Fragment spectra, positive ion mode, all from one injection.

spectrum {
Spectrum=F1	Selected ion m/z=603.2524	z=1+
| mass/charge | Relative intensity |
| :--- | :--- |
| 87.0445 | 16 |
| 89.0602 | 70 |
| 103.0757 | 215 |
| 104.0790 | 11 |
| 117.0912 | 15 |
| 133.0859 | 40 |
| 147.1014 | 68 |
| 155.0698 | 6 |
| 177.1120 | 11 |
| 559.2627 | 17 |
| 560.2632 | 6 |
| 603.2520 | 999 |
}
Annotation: Small ions: 89.0602 C4H9O2+, 87.0445 C4H7O2+. Candidate ion formulas, none certain: C24H43O17+ 0.24. Eluted at 3.9 min.

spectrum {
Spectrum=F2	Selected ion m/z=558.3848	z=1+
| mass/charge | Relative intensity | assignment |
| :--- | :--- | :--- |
| 87.0446 | 55 | C4H7O2+ |
| 89.0602 | 142 | C4H9O2+ |
| 103.0757 | 999 | C5H11O2+ |
| 104.0791 | 39 |  |
| 117.0912 | 58 | C6H13O2+ |
| 129.0908 | 31 |  |
| 133.0859 | 87 |  |
| 147.1015 | 356 | C7H15O3+ |
| 151.0965 | 28 |  |
| 155.0702 | 94 |  |
| 173.0809 | 56 |  |
| 177.1121 | 21 |  |
| 217.1069 | 45 | C10H17O5+ |
| 219.0761 | 125 |  |
| 261.1328 | 90 | C12H21O6+ |
| 281.1128 | 24 |  |
| 541.2376 | 23 |  |
| 558.3843 | 519 | precursor |
}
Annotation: C26H56NO11+; most likely C26H52O11 as [M+NH4]+. No structure assigned. Eluted at 3.9 min.
Possible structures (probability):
- COCCOCCOCCOCCOCCOCCOCCOCCOCCCCC(=O)OC(C)(C)C as [M+NH4]+ (in silico), p=8%
- CCCNCCOCCOCCOCCOCCOCCOCCOCCOCCOCCOCCOC as [M+H]+, p=7%
- COCCOCCOCCOCCOCCOCCOCCOCCOC(C)C(=O)OC(C)CC(C)C as [M+NH4]+, p=3%
- none of these, p=82%

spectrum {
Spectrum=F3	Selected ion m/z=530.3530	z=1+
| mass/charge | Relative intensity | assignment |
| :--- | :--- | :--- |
| 85.0654 | 20 |  |
| 87.0446 | 91 | C4H7O2+ |
| 89.0602 | 249 | C4H9O2+ |
| 103.0757 | 999 | C5H11O2+ |
| 104.0790 | 31 |  |
| 117.0912 | 65 | C6H13O2+ |
| 129.0910 | 37 |  |
| 133.0860 | 172 |  |
| 147.1015 | 305 | C7H15O3+ |
| 177.1120 | 53 | C8H17O4+ |
| 530.3530 | 69 | precursor |
}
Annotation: Tentatively C=CCOCCOCCOCCOCCOCCOCCOCCOCCOCCOCCOC (C24H48O11, [M+NH4]+). Eluted at 4.0 min.
Possible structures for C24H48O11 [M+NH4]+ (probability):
- C=CCOCCOCCOCCOCCOCCOCCOCCOCCOCCOCCOC, p=55%
- C=COCCCOCCOCCOCCOCCOCCOCCOCCOCCOCCOC, p=3%
- none of these, p=42%

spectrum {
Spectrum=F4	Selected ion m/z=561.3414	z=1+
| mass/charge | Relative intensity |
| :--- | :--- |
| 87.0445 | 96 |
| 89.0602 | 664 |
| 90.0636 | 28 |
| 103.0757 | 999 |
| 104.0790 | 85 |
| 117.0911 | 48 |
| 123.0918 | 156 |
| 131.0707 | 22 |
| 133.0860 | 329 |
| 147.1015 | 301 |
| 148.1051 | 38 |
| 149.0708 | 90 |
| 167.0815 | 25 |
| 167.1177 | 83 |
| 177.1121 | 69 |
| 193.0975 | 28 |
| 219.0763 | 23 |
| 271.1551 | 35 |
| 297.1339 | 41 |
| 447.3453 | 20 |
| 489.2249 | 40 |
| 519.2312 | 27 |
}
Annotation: Small ions: 123.0918 C7H11N2+, 89.0602 C4H9O2+, 87.0445 C4H7O2+. Eluted at 3.9 min.

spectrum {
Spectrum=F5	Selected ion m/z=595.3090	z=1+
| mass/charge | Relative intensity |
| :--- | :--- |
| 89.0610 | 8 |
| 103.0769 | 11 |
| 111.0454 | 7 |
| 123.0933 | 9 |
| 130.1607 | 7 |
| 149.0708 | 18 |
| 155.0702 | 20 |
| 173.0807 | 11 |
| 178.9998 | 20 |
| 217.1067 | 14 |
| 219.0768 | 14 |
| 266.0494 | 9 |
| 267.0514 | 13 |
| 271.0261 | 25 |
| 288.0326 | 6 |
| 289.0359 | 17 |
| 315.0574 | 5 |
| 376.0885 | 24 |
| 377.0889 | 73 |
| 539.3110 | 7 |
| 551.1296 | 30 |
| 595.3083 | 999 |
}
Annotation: Composition C26H52KO12+; not identified further. This ion alone may not settle the call. Eluted at 3.9 min.

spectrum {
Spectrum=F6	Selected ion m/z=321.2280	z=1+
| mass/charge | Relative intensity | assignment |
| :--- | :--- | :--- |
| 75.1003 | 342 |  |
| 89.0601 | 29 |  |
| 100.0761 | 320 | C5H10NO+ |
| 101.0790 | 18 |  |
| 103.0757 | 45 | C5H11O2+ |
| 111.0444 | 35 | C6H7O2+ |
| 129.0546 | 16 |  |
| 155.0701 | 61 |  |
| 156.1746 | 15 |  |
| 173.0807 | 67 |  |
| 175.0501 | 23 |  |
| 204.1488 | 18 |  |
| 214.2165 | 25 |  |
| 217.1068 | 115 |  |
| 248.1390 | 695 | C13H18N3O2+ |
| 249.1422 | 141 |  |
| 261.1328 | 17 |  |
| 321.2281 | 999 | precursor |
}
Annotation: [M+H]+ of C17H28N4O2; a weak lead is CCN(CC)C(=O)Nc1ccc(C)c(NC(=O)N(CC)CC)c1 or something close to it. Eluted at 3.9 min.
Possible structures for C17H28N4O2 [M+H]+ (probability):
- CCN(CC)C(=O)Nc1ccc(C)c(NC(=O)N(CC)CC)c1, p=31%
- CCN(CC)C(=O)Nc1cccc(NC(=O)N(CC)CC)c1C, p=4%
- none of these, p=65%

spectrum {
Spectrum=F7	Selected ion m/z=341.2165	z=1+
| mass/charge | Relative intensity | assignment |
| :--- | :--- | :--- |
| 87.0446 | 40 | C4H7O2+ |
| 89.0602 | 574 | C4H9O2+ |
| 90.0635 | 32 |  |
| 103.0757 | 999 | C5H11O2+ |
| 104.0790 | 59 |  |
| 117.0911 | 21 |  |
| 133.0859 | 292 |  |
| 134.0892 | 22 |  |
| 147.1015 | 241 | C7H15O3+ |
| 148.1050 | 24 |  |
| 155.0700 | 47 |  |
| 163.0276 | 33 |  |
| 173.0978 | 25 |  |
| 177.1121 | 54 | C8H17O4+ |
| 187.0964 | 29 |  |
| 219.0764 | 23 |  |
| 253.1642 | 20 |  |
| 273.0647 | 24 |  |
}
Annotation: [M+H]+ of C15H32O8; a weak lead is COCCOCCOCCOCCOCCOCCOCCO or something close to it. Class: Organooxygen compounds. Eluted at 4.0 min.
Possible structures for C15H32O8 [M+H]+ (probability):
- COCCOCCOCCOCCOCCOCCOCCO, p=49%
- none of these, p=51%

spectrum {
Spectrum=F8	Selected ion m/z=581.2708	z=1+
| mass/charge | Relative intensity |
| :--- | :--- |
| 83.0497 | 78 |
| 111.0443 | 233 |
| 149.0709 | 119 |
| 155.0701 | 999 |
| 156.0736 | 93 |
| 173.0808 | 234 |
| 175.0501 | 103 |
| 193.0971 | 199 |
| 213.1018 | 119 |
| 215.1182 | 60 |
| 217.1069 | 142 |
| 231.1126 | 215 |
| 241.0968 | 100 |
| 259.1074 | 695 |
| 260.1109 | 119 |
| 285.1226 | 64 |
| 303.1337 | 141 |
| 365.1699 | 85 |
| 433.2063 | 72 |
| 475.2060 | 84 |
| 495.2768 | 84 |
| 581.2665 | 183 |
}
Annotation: Unassigned. Eluted at 3.9 min.

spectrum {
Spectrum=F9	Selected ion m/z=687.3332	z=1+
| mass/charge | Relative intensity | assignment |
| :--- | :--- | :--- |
| 83.0497 | 64 | C5H7O+ |
| 111.0443 | 204 | C6H7O2+ |
| 149.0708 | 310 | C8H9N2O+ |
| 155.0701 | 999 |  |
| 156.0735 | 90 |  |
| 173.0807 | 381 |  |
| 193.0970 | 333 | C10H13N2O2+ |
| 213.1020 | 94 | C13H13N2O+ |
| 217.1068 | 621 | C10H17O5+ |
| 218.1102 | 80 |  |
| 231.1128 | 60 | C13H15N2O2+ |
| 255.1336 | 60 | C12H19N2O4+ |
| 259.1073 | 338 | C14H15N2O3+ |
| 260.1103 | 70 |  |
| 261.1329 | 168 | C12H21O6+ |
| 365.1701 | 261 | C18H25N2O6+ |
| 366.1737 | 60 |  |
| 389.1799 | 72 |  |
| 433.2062 | 365 |  |
| 434.2103 | 97 |  |
| 581.2699 | 62 | C28H41N2O11+ |
| 687.3329 | 82 | precursor |
}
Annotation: Best ion formula, uncertain: C32H51N2O14+. Eluted at 3.9 min.

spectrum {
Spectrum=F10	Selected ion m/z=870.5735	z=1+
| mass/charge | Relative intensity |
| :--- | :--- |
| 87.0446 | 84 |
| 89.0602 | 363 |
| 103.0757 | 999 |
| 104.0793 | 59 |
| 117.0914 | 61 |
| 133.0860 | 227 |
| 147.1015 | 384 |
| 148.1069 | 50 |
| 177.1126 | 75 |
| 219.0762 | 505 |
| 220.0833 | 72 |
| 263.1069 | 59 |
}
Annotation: Small ions: 89.0602 C4H9O2+, 87.0446 C4H7O2+. Eluted at 3.9 min.

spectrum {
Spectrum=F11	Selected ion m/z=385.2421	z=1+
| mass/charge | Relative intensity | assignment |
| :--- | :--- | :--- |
| 87.0445 | 47 | C4H7O2+ |
| 89.0602 | 892 | C4H9O2+ |
| 90.0634 | 43 |  |
| 103.0757 | 999 | C5H11O2+ |
| 104.0790 | 76 |  |
| 107.0706 | 29 |  |
| 133.0859 | 480 |  |
| 134.0892 | 33 |  |
| 147.1014 | 245 | C7H15O3+ |
| 148.1049 | 22 |  |
| 177.1120 | 89 | C8H17O4+ |
}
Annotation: Tentatively COCCOCCOCCOCCOCCOCCOCCOCCO (C17H36O9, [M+H]+). Class: Organooxygen compounds. Eluted at 4.0 min.
Possible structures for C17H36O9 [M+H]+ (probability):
- COCCOCCOCCOCCOCCOCCOCCOCCO, p=53%
- none of these, p=47%

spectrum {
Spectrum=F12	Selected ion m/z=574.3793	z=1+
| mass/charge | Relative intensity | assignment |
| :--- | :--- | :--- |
| 87.0445 | 67 | C4H7O2+ |
| 87.0809 | 23 |  |
| 89.0602 | 157 | C4H9O2+ |
| 103.0757 | 999 | C5H11O2+ |
| 104.0789 | 59 |  |
| 117.0912 | 78 | C6H13O2+ |
| 129.0910 | 22 |  |
| 133.0859 | 83 |  |
| 147.1015 | 266 | C7H15O3+ |
| 148.1048 | 23 |  |
| 177.1119 | 22 |  |
| 574.3791 | 96 | precursor |
}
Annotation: Tentatively C=CCOCCOCCOCCOCCOCCOCCOCCOCCOCCOCCOCCOC (C26H52O12, [M+NH4]+). Class: Organooxygen compounds. Eluted at 3.9 min.
Possible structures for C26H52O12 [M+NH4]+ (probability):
- C=CCOCCOCCOCCOCCOCCOCCOCCOCCOCCOCCOCCOC, p=50%
- COCCOCCOCCOCCOCCOCCOCCOCCOCCOCCOC1CCCCO1, p=6%
- COCCOCCOCCOCCOCCOCCOCCOCCOCCOCCC(=O)OC(C)(C)C, p=5%
- none of these, p=39%

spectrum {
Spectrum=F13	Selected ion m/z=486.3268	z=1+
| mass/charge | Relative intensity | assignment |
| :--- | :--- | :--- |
| 87.0445 | 75 | C4H7O2+ |
| 89.0602 | 218 | C4H9O2+ |
| 103.0757 | 999 | C5H11O2+ |
| 104.0790 | 36 |  |
| 117.0912 | 55 | C6H13O2+ |
| 129.0910 | 26 |  |
| 133.0859 | 135 |  |
| 147.1014 | 300 | C7H15O3+ |
| 177.1121 | 52 | C8H17O4+ |
| 486.3264 | 55 | precursor |
}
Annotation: Tentatively C=CCOCCOCCOCCOCCOCCOCCOCCOCCOCCOC (C22H44O10, [M+NH4]+). Class: Organooxygen compounds. Eluted at 3.9 min.
Possible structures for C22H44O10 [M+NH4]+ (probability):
- C=CCOCCOCCOCCOCCOCCOCCOCCOCCOCCOC, p=60%
- none of these, p=40%

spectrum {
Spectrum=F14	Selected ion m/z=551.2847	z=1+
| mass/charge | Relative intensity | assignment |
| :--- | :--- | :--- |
| 83.0504 | 5 | C5H7O+ |
| 103.0758 | 6 | C5H11O2+ |
| 111.0443 | 26 | C6H7O2+ |
| 129.0549 | 6 | C6H9O3+ |
| 155.0701 | 26 |  |
| 173.0808 | 12 |  |
| 183.0654 | 7 | C9H11O4+ |
| 201.0755 | 19 | C9H13O5+ |
| 217.1104 | 13 |  |
| 247.0813 | 15 | C10H15O7+ |
| 261.1331 | 10 | C12H21O6+ |
| 273.0691 | 5 |  |
| 273.0964 | 81 | C12H17O7+ |
| 274.0997 | 13 |  |
| 495.2787 | 6 |  |
| 551.2825 | 999 | precursor |
}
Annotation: Best ion formula, uncertain: C24H48KO11+. This ion alone may not settle the call. Eluted at 3.9 min.

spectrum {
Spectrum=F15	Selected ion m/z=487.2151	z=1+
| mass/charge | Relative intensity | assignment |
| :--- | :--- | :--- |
| 87.0446 | 19 | C4H7O2+ |
| 89.0602 | 71 | C4H9O2+ |
| 103.0757 | 208 | C5H11O2+ |
| 104.0791 | 13 |  |
| 117.0913 | 11 | C6H13O2+ |
| 129.0912 | 6 |  |
| 132.0552 | 12 |  |
| 133.0859 | 50 |  |
| 147.1015 | 70 | C7H15O3+ |
| 177.1122 | 15 | C8H17O4+ |
| 219.0763 | 13 |  |
| 487.2146 | 999 | precursor |
}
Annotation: C21H36NaO11+; most likely C21H36O11 as [M+Na]+. No structure assigned. This ion alone may not settle the call. Eluted at 4.0 min.

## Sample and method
Species: Homo sapiens
MS platform: Q Exactive
Preparation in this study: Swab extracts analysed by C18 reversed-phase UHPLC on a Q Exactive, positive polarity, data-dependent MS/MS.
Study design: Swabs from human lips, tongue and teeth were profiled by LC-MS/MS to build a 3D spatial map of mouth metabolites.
Material: mouth swab
Method: C18 RP-UHPLC, Q Exactive, positive mode
Title: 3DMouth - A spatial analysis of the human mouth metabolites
